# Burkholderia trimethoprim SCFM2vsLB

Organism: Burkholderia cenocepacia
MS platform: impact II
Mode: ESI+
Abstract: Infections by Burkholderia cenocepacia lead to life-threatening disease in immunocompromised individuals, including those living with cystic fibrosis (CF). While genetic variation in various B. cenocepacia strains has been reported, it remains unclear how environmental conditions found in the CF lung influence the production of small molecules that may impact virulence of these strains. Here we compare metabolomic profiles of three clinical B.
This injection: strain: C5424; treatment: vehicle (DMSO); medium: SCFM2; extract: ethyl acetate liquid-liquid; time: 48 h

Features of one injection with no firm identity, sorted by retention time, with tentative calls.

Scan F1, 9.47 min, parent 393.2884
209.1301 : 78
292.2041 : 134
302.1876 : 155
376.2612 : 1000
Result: [M+NH4]+ of C21H33N3O3; best candidate, uncertain: CC(C)(C)C(=O)Nc1cc(NC(=O)C(C)(C)C)cc(NC(=O)C(C)(C)C)c1.
Possible structures for C21H33N3O3 [M+NH4]+ (probability): 65% CC(C)(C)C(=O)Nc1cc(NC(=O)C(C)(C)C)cc(NC(=O)C(C)(C)C)c1; 5% N-[3,5-bis(2-methylbutanoylamino)phenyl]-2-methylbutanamide, CCC(C)C(=O)Nc1cc(NC(=O)C(C)CC)cc(NC(=O)C(C)CC)c1; 30% other
Peaks: 209.1301 = C11H17N2O2+; 292.2041 = C16H26N3O2+; 376.2612 = C21H34N3O3+ loss of NH3

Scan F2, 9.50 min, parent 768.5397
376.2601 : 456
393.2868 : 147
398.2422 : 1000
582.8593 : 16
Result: Ion formula probably C42H70N7O6+. This ion alone may not settle the call.

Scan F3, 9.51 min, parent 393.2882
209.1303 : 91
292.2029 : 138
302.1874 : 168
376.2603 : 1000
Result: [M+NH4]+ of C21H33N3O3; best candidate, uncertain: CC(C)(C)C(=O)Nc1cc(NC(=O)C(C)(C)C)cc(NC(=O)C(C)(C)C)c1.
Possible structures for C21H33N3O3 [M+NH4]+ (probability): 65% CC(C)(C)C(=O)Nc1cc(NC(=O)C(C)(C)C)cc(NC(=O)C(C)(C)C)c1; 5% N-[3,5-bis(2-methylbutanoylamino)phenyl]-2-methylbutanamide, CCC(C)C(=O)Nc1cc(NC(=O)C(C)CC)cc(NC(=O)C(C)CC)c1; 30% other
Peaks: 209.1303 = C11H17N2O2+; 292.2029 = C16H26N3O2+; 376.2603 = C21H34N3O3+ loss of NH3

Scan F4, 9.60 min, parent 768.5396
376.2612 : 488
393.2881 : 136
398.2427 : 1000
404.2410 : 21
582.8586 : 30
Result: Ion formula probably C42H70N7O6+. This ion alone may not settle the call.

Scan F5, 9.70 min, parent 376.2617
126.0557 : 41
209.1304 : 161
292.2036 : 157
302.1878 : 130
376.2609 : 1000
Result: Likely formula C21H33N3O3 ([M+H]+, ion C21H34N3O3+).
Possible structures for C21H33N3O3 [M+H]+ (probability): 45% CC(C)(C)C(=O)Nc1cc(NC(=O)C(C)(C)C)cc(NC(=O)C(C)(C)C)c1; 7% N-[3,5-bis(2-methylbutanoylamino)phenyl]-2-methylbutanamide, CCC(C)C(=O)Nc1cc(NC(=O)C(C)CC)cc(NC(=O)C(C)CC)c1; 4% CC(C)(C)C(=O)Nc1ccc(NC(=O)C(C)(C)C)c(NC(=O)C(C)(C)C)c1; 4% N-[3,5-bis(3-methylbutanoylamino)phenyl]-3-methylbutanamide, CC(C)CC(=O)Nc1cc(NC(=O)CC(C)C)cc(NC(=O)CC(C)C)c1; 40% other
Peaks: 126.0557 = C6H8NO2+; 209.1304 = C11H17N2O2+; 292.2036 = C16H26N3O2+ loss of C5H8O; 302.1878 = C17H24N3O2+ loss of C4H10O; 376.2609 = C21H34N3O3+ precursor

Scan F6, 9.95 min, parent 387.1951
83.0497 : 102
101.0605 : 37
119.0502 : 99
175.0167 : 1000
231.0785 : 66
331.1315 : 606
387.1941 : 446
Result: Ion formula probably C21H27N2O5+.
Peaks: 83.0497 = C5H7O+; 119.0502 = C8H7O+; 231.0785 = C12H11N2O3+; 331.1315 = C17H19N2O5+ loss of C4H8; 387.1941 = C21H27N2O5+ precursor

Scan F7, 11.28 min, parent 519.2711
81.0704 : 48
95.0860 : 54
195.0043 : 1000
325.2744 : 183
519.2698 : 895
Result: Tentatively the lipid LPG 17:1 (C23H45O9P, [M+Na]+).
Peaks: 81.0704 = C6H9+; 95.0860 = C7H11+; 519.2698 = C23H45NaO9P+ precursor

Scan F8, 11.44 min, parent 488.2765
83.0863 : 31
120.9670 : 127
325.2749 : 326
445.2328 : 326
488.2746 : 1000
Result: Likely the lipid LPE 17:1 (C22H44NO7P, [M+Na]+).
Peaks: 83.0863 = C6H11+; 445.2328 = C20H39NaO7P+ loss of C2H5N; 488.2746 = C22H44NNaO7P+ precursor

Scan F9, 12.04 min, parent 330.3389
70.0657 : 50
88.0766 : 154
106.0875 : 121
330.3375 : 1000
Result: Ion formula C20H44NO2+; adduct and structure open.
Possible structures for C20H40O2 [M+NH4]+ (probability): 30% eicosanoate, CCCCCCCCCCCCCCCCCCCC(=O)O; 5% Methyl nonadecanoate, CCCCCCCCCCCCCCCCCCC(=O)OC; 65% other
Peaks: 70.0657 = C4H8N+; 88.0766 = C4H10NO+; 106.0875 = C4H12NO2+; 330.3375 = C20H44NO2+ precursor

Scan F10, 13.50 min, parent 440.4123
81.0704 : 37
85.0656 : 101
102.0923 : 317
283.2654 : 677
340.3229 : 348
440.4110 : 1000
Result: Likely formula C27H53NO3 ([M+H]+, ion C27H54NO3+). A better scan would help confirm this.
Possible structures for C27H53NO3 [M+H]+ (probability): 18% CCCCCCCCCCCCCCCC(=O)OCCN1C(C)(C)CC(O)CC1(C)C (in silico); 82% other
Peaks: 81.0704 = C6H9+; 85.0656 = C5H9O+; 102.0923 = C5H12NO+; 283.2654 = C18H35O2+; 340.3229 = C21H42NO2+; 440.4110 = C27H54NO3+ precursor

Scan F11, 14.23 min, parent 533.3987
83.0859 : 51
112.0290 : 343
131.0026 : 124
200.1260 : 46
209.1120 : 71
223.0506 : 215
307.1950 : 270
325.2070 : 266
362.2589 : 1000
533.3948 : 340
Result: Low-mass fragments fit 83.0859 C6H11+. Ranked ion formulas (unconfirmed): C28H57N2O5S+ 0.13. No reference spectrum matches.

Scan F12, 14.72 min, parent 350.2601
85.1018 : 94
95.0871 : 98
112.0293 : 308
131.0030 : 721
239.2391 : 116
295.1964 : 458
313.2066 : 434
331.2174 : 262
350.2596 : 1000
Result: Low-mass fragments fit 95.0871 C7H11+, 85.1018 C6H13+. No confident formula. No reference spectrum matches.

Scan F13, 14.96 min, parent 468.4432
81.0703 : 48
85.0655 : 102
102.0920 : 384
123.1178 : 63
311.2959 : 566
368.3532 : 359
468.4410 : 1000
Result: [M+H]+ of C29H57NO3; probably CCCCCCCCCCCCCCCCCC(=O)OCCN1C(C)(C)CC(O)CC1(C)C or a near isomer.
Possible structures for C29H57NO3 [M+H]+ (probability): 71% CCCCCCCCCCCCCCCCCC(=O)OCCN1C(C)(C)CC(O)CC1(C)C; 29% other
Peaks: 81.0703 = C6H9+; 85.0655 = C5H9O+; 102.0920 = C5H12NO+; 123.1178 = C9H15+; 311.2959 = C20H39O2+; 368.3532 = C23H46NO2+; 468.4410 = C29H58NO3+ precursor

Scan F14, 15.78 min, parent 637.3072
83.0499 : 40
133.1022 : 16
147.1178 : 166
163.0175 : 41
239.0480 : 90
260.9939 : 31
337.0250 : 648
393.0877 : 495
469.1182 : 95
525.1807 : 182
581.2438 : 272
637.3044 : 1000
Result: Ion formula probably C33H51O8P2+.
Peaks: 83.0499 = C5H7O+; 147.1178 = C11H15+; 393.0877 = C15H23O8P2+; 469.1182 = C21H27O8P2+; 525.1807 = C25H35O8P2+; 581.2438 = C29H43O8P2+ loss of C4H8; 637.3044 = C33H51O8P2+ precursor

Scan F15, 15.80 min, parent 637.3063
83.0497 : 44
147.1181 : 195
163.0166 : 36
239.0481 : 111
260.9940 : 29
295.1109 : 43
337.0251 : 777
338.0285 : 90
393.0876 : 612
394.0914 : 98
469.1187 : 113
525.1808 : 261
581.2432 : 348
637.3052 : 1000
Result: Ion formula probably C33H51O8P2+. Likely class: Organic phosphoric acids and derivatives.
Peaks: 83.0497 = C5H7O+; 147.1181 = C11H15+; 163.0166 = C5H8O4P+; 393.0876 = C15H23O8P2+; 469.1187 = C21H27O8P2+; 525.1808 = C25H35O8P2+; 581.2432 = C29H43O8P2+ loss of C4H8; 637.3052 = C33H51O8P2+ precursor

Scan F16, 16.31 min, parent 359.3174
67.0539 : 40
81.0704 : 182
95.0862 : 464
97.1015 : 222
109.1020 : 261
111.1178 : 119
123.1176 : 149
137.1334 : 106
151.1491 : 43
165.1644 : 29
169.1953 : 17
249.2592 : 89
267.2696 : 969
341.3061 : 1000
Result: Likely the lipid MG 18:0 (C21H42O4, [M+H]+).
Peaks: 81.0704 = C6H9+; 95.0862 = C7H11+; 97.1015 = C7H13+; 109.1020 = C8H13+; 111.1178 = C8H15+; 123.1176 = C9H15+; 137.1334 = C10H17+; 151.1491 = C11H19+; 249.2592 = C18H33+; 267.2696 = C18H35O+ loss of C3H8O3; 341.3061 = C21H41O3+ loss of H2O

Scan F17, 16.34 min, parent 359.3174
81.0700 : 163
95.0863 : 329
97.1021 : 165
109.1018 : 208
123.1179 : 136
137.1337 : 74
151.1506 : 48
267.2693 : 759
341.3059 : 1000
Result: Likely the lipid MG 18:0 (C21H42O4, [M+H]+).
Peaks: 81.0700 = C6H9+; 95.0863 = C7H11+; 97.1021 = C7H13+; 109.1018 = C8H13+; 123.1179 = C9H15+; 137.1337 = C10H17+; 151.1506 = C11H19+; 267.2693 = C18H35O+ loss of C3H8O3; 341.3059 = C21H41O3+ loss of H2O

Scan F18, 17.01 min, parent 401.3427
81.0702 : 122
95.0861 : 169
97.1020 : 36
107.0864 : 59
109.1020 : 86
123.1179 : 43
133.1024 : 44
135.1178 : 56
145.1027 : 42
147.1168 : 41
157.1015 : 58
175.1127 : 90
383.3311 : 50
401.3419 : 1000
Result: [M+H]+ of C27H44O2; best candidate, uncertain: 7-Oxocholesterol, CC(C)CCCC(C)C1CCC2C3C(=O)C=C4CC(O)CCC4(C)C3CCC12C. Likely class: Steroids and steroid derivatives.
Possible structures for C27H44O2 [M+H]+ (probability): 59% 7-Oxocholesterol, CC(C)CCCC(C)C1CCC2C3C(=O)C=C4CC(O)CCC4(C)C3CCC12C; 41% other
Peaks: 81.0702 = C6H9+; 95.0861 = C7H11+; 97.1020 = C7H13+; 107.0864 = C8H11+; 109.1020 = C8H13+; 123.1179 = C9H15+; 133.1024 = C10H13+; 135.1178 = C10H15+; 145.1027 = C11H13+; 147.1168 = C11H15+; 157.1015 = C12H13+; 175.1127 = C12H15O+; 383.3311 = C27H43O+ loss of H2O; 401.3419 = C27H45O2+ precursor

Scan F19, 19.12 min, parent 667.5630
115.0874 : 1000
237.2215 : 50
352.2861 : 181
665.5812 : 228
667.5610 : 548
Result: Ion formula probably C39H75N2O6+.
Peaks: 115.0874 = C5H11N2O+; 237.2215 = C16H29O+; 352.2861 = C21H38NO3+; 667.5610 = C39H75N2O6+ precursor

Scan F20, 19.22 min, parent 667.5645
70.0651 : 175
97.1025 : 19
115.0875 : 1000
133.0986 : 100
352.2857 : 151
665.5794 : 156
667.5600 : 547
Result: Ion formula probably C39H75N2O6+. Likely class: Carboxylic acids and derivatives.
Peaks: 70.0651 = C4H8N+; 115.0875 = C5H11N2O+; 133.0986 = C5H13N2O2+; 352.2857 = C21H38NO3+; 667.5600 = C39H75N2O6+ precursor

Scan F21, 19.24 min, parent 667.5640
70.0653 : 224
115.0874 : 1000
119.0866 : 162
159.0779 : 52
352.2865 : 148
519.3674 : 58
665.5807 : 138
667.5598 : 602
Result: Ion formula probably C39H75N2O6+. Likely class: Carboxylic acids and derivatives.
Peaks: 70.0653 = C4H8N+; 115.0874 = C5H11N2O+; 119.0866 = C9H11+; 159.0779 = C6H11N2O3+; 352.2865 = C21H38NO3+; 667.5598 = C39H75N2O6+ precursor

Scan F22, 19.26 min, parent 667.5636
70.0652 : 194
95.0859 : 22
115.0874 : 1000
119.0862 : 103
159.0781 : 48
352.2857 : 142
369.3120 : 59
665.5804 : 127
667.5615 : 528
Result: Ion formula probably C39H75N2O6+. Likely class: Carboxylic acids and derivatives.
Peaks: 70.0652 = C4H8N+; 115.0874 = C5H11N2O+; 119.0862 = C9H11+; 159.0781 = C6H11N2O3+; 352.2857 = C21H38NO3+; 369.3120 = C21H41N2O3+; 667.5615 = C39H75N2O6+ precursor

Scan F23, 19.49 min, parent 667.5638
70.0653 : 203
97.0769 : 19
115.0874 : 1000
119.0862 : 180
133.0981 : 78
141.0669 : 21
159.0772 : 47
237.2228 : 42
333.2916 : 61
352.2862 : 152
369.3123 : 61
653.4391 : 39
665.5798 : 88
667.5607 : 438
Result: Likely formula C39H74N2O6 ([M+H]+, ion C39H75N2O6+). Likely class: Carboxylic acids and derivatives. A better scan would help confirm this.
Peaks: 70.0653 = C4H8N+; 115.0874 = C5H11N2O+; 119.0862 = C9H11+; 133.0981 = C5H13N2O2+; 159.0772 = C6H11N2O3+; 237.2228 = C16H29O+; 333.2916 = C21H37N2O+; 352.2862 = C21H38NO3+; 369.3123 = C21H41N2O3+; 667.5607 = C39H75N2O6+ precursor

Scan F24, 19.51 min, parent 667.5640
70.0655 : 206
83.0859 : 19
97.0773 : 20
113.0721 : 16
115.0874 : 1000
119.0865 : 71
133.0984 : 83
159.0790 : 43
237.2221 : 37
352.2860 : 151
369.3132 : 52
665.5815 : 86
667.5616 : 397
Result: Likely formula C39H74N2O6 ([M+H]+, ion C39H75N2O6+). Likely class: Carboxylic acids and derivatives.
Possible structures for C39H74N2O6 [M+H]+ (probability): 11% CCCCCCC=CCCCCCCCC(O)CC(=O)OC(CCCCCCCCCCCCC)CC(=O)NC(CCCN)C(=O)O (in silico); 89% other
Peaks: 70.0655 = C4H8N+; 115.0874 = C5H11N2O+; 119.0865 = C9H11+; 133.0984 = C5H13N2O2+; 159.0790 = C6H11N2O3+; 352.2860 = C21H38NO3+; 369.3132 = C21H41N2O3+; 667.5616 = C39H75N2O6+ precursor

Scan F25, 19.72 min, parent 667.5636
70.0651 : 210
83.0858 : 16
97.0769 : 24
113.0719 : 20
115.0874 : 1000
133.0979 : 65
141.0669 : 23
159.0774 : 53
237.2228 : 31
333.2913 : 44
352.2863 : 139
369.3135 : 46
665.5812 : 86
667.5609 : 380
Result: Likely formula C39H74N2O6 ([M+H]+, ion C39H75N2O6+). Likely class: Carboxylic acids and derivatives. A better scan would help confirm this.
Peaks: 70.0651 = C4H8N+; 115.0874 = C5H11N2O+; 133.0979 = C5H13N2O2+; 159.0774 = C6H11N2O3+; 333.2913 = C21H37N2O+; 352.2863 = C21H38NO3+; 369.3135 = C21H41N2O3+; 667.5609 = C39H75N2O6+ precursor

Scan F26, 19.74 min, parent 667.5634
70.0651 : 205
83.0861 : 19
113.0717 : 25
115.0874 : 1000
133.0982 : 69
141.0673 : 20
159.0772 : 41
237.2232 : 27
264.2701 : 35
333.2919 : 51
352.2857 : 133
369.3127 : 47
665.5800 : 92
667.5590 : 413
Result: Likely formula C39H74N2O6 ([M+H]+, ion C39H75N2O6+). Likely class: Carboxylic acids and derivatives.
Possible structures for C39H74N2O6 [M+H]+ (probability): 11% CCCCCCC=CCCCCCCCC(O)CC(=O)OC(CCCCCCCCCCCCC)CC(=O)NC(CCCN)C(=O)O (in silico); 89% other
Peaks: 70.0651 = C4H8N+; 115.0874 = C5H11N2O+; 133.0982 = C5H13N2O2+; 159.0772 = C6H11N2O3+; 333.2919 = C21H37N2O+; 352.2857 = C21H38NO3+; 369.3127 = C21H41N2O3+; 667.5590 = C39H75N2O6+ precursor

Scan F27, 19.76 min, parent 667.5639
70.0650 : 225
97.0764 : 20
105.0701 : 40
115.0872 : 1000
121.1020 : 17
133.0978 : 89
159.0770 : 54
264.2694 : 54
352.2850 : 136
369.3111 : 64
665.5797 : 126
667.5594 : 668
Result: Ion formula probably C39H75N2O6+. Likely class: Carboxylic acids and derivatives.
Peaks: 70.0650 = C4H8N+; 105.0701 = C8H9+; 115.0872 = C5H11N2O+; 133.0978 = C5H13N2O2+; 159.0770 = C6H11N2O3+; 264.2694 = C18H34N+; 352.2850 = C21H38NO3+; 369.3111 = C21H41N2O3+; 667.5594 = C39H75N2O6+ precursor

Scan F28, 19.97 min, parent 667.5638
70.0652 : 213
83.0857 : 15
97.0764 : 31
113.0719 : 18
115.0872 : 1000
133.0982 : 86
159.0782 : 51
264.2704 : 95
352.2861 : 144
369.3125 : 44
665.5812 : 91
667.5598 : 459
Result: Ion formula probably C39H75N2O6+. Likely class: Carboxylic acids and derivatives.
Peaks: 70.0652 = C4H8N+; 115.0872 = C5H11N2O+; 133.0982 = C5H13N2O2+; 159.0782 = C6H11N2O3+; 264.2704 = C18H34N+; 352.2861 = C21H38NO3+; 369.3125 = C21H41N2O3+; 667.5598 = C39H75N2O6+ precursor

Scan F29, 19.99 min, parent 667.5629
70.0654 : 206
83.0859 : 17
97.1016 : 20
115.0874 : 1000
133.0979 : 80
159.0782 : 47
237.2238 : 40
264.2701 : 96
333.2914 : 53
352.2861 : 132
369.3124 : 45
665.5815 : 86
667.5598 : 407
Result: Likely formula C39H74N2O6 ([M+H]+, ion C39H75N2O6+).
Possible structures for C39H74N2O6 [M+H]+ (probability): 11% CCCCCCC=CCCCCCCCC(O)CC(=O)OC(CCCCCCCCCCCCC)CC(=O)NC(CCCN)C(=O)O (in silico); 89% other
Peaks: 70.0654 = C4H8N+; 115.0874 = C5H11N2O+; 133.0979 = C5H13N2O2+; 159.0782 = C6H11N2O3+; 237.2238 = C16H29O+; 264.2701 = C18H34N+; 333.2914 = C21H37N2O+; 352.2861 = C21H38NO3+; 369.3124 = C21H41N2O3+; 667.5598 = C39H75N2O6+ precursor
